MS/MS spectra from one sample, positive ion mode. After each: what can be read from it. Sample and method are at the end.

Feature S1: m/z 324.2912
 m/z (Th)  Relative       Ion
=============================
   55.020         6
   55.057         7
   57.073         7
   67.056        32
   69.071        27   C5H9+
   71.087         7  C5H11+
   79.056        13
   81.072        50   C6H9+
   83.051        10  C5H7O+
   83.087        15  C6H11+
   91.055         8   C7H7+
   93.072         8
   95.086        49  C7H11+
   97.067         8
  105.071         7   C8H9+
  107.087        16  C8H11+
  109.102        26  C8H13+
  119.087         9  C9H11+
  121.102        20  C9H13+
  123.117        14  C9H15+
  131.086         7 C10H11+ loss of C10H27NO2
  133.101        13 C10H13+ loss of C10H25NO2
  135.118        17 C10H15+ loss of C10H23NO2
  137.134         6 C10H17+ loss of C10H21NO2
  141.127         9 C9H17O+ loss of C11H21NO
  149.134        10 C11H17+ loss of C9H21NO2
  153.127        14 C10H17O+ loss of C10H21NO
  163.148         7 C12H19+ loss of C8H19NO2
  173.135         6
  181.159         6 C12H21O+ loss of C8H17NO
  271.243         9 C20H31+ loss of 2 H2O + NH3
  279.268        13 C19H35O+ loss of CH3NO
  289.256        22
  306.289         8
  307.263       100 C20H35O2+ loss of NH3
  324.292        32 C20H38NO2+ precursor
ID: Likely formula C20H34O2 ([M+NH4]+, ion C20H38NO2+). Estimated probability 0.84. RT 461 s.

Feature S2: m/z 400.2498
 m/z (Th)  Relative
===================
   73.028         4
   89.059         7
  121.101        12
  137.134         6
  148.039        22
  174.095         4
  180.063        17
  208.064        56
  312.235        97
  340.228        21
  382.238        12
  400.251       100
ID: Ranked ion formulas (unconfirmed): C19H39NNaO4S+ (100% of fragment height). Losses from the precursor: H2O to 382.238, C2H4O2 to 340.228. Low-mass fragments fit 137.134 C10H17+, 89.059 C4H9O2+. RT 460 s.

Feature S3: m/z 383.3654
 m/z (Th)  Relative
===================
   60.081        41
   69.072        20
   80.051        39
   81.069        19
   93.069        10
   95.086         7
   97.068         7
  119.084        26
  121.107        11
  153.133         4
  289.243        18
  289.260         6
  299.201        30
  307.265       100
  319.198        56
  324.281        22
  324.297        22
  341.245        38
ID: Low-mass fragments fit 95.086 C7H11+, 60.081 C3H10N+. RT 462 s.

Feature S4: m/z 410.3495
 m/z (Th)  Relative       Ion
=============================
   43.058         5
   45.037        28
   71.085        13  C5H11+
   85.103        13  C6H13+
   89.060        60
   99.116         4  C7H15+
  133.087        37
  155.183         8
  177.113         8
  195.122         7 C8H19O5+
  239.148        31 C10H23O6+ loss of C11H25N
  287.263         6
  393.319       100 C21H45O6+ loss of NH3
ID: [M+NH4]+ of C21H44O6; a weak lead is 2-[2-[2-[2-(2-undecoxyethoxy)ethoxy]ethoxy]ethoxy]ethanol, CCCCCCCCCCCOCCOCCOCCOCCOCCO or something close to it. Class: Organooxygen compounds. Estimated probability 0.52. RT 461 s.
Chance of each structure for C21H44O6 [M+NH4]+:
  2-[2-[2-[2-(2-undecoxyethoxy)ethoxy]ethoxy]ethoxy]ethanol, CCCCCCCCCCCOCCOCCOCCOCCOCCO: 0.38
  CCCCCCCC(C)CCOCCOCCOCCOCCOCCO: 0.06
  CCCCCCC(C)CCCOCCOCCOCCOCCOCCO: 0.05
  CCC(C)CCCCCCCOCCOCCOCCOCCOCCO: 0.05
  CCCCCCCCC(C)COCCOCCOCCOCCOCCO: 0.04
  something else: 0.42

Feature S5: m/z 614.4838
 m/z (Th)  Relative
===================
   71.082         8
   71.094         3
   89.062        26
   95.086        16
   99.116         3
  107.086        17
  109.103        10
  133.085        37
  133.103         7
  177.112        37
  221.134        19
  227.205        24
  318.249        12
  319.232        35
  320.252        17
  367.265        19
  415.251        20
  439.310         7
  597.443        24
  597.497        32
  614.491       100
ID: Tentative composition C31H68NO10+. RT 463 s.

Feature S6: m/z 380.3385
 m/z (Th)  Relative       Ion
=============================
   45.036        22
   57.072        28
   71.087        26  C5H11+
   85.102        31  C6H13+
   89.060        41
  113.127         8
  133.090        19
  195.121        68
  320.187         9
  320.218        32
  363.309       100 C20H43O5+ loss of NH3
  363.341         9
ID: [M+NH4]+ of C20H42O5; probably 3,6,9,12-Tetraoxatetracosan-1-ol, CCCCCCCCCCCCOCCOCCOCCOCCO or a near isomer. Class: Organooxygen compounds. Estimated probability 0.83. RT 459 s.
Chance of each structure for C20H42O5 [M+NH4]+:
  3,6,9,12-Tetraoxatetracosan-1-ol, CCCCCCCCCCCCOCCOCCOCCOCCO: 0.43
  2-[2-[2-[2-(4-methylundecoxy)ethoxy]ethoxy]ethoxy]ethanol, CCCCCCCC(C)CCCOCCOCCOCCOCCO: 0.03
  something else: 0.54

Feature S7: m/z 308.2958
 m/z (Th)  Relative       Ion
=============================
   41.042        11
   55.057        47
   57.073        11
   67.056        44
   69.072        68   C5H9+
   77.039         9   C6H5+
   79.055        30   C6H7+
   81.071        96   C6H9+
   83.052        11
   83.087        40  C6H11+
   86.061        11 C4H8NO+
   91.054        26   C7H7+
   93.071        24   C7H9+
   95.087       100  C7H11+
   97.066        16  C6H9O+
   97.101        33  C7H13+
  105.070        21   C8H9+
  107.086        26  C8H11+
  109.102        46 C8H13+ loss of C12H25NO
  111.118        15 C8H15+ loss of C12H23NO
  114.092        12 C6H12NO+ loss of C14H26
  119.085        21 C9H11+ loss of C11H27NO
  121.102        27 C9H13+ loss of C11H25NO
  123.117        20 C9H15+ loss of C11H23NO
  133.101        23 C10H13+ loss of C10H25NO
  135.118        23 C10H15+ loss of C10H23NO
  137.132        12 C10H17+ loss of C10H21NO
  147.117        17 C11H15+ loss of C9H23NO
  149.133        15 C11H17+ loss of C9H21NO
  161.134        15 C12H17+ loss of C8H21NO
  163.147        11 C12H19+ loss of C8H19NO
  175.147        11
  191.182        11
  273.260        46 C20H33+ loss of H2O + NH3
  291.269        60 C20H35O+ loss of NH3
  308.295        37 C20H38NO+ precursor
ID: Likely formula C20H37NO ([M+H]+, ion C20H38NO+). Estimated probability 0.86. RT 459 s.

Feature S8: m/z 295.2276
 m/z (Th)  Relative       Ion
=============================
   55.021        29
   55.056        14
   57.072         7
   67.056        24   C5H7+
   69.071        11   C5H9+
   77.039        11   C6H5+
   79.055        31   C6H7+
   81.071        28   C6H9+
   83.050        42  C5H7O+
   91.055        26   C7H7+
   93.070        32   C7H9+
   95.052        13
   95.087        27  C7H11+
   97.028        21 C5H5O2+ loss of C13H26O
   97.066        12 C6H9O+ loss of C12H22O2
   97.102        11 C7H13+ loss of C11H18O3
  105.071        17 C8H9+ loss of C10H22O3
  107.084        14
  109.063         8
  109.101        20 C8H13+ loss of C10H18O3
  111.044         8 C6H7O2+ loss of C12H24O
  119.083         9
  119.092         8
  125.096        40 C8H13O+ loss of C10H18O2
  133.102        12 C10H13+ loss of C8H18O3
  135.117         8 C10H15+ loss of C8H16O3
  147.117        10 C11H15+ loss of C7H16O3
  151.113        21 C10H15O+ loss of C8H16O2
  153.130        10
  163.146         7
  167.107       100 C10H15O2+ loss of C8H16O
  175.145         7
  179.144         8 C12H19O+ loss of C6H12O2
  189.133         7
  249.228         9
  277.216        45 C18H29O2+ loss of H2O
ID: Likely formula C18H30O3 ([M+H]+, ion C18H31O3+). Estimated probability 0.93. RT 459 s.

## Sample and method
Source given for the study: unidentified soil organisms
Acquired on: TripleTOF 5600
Run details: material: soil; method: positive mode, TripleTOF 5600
Data set: Nitrogen deposition soil samples
MassIVE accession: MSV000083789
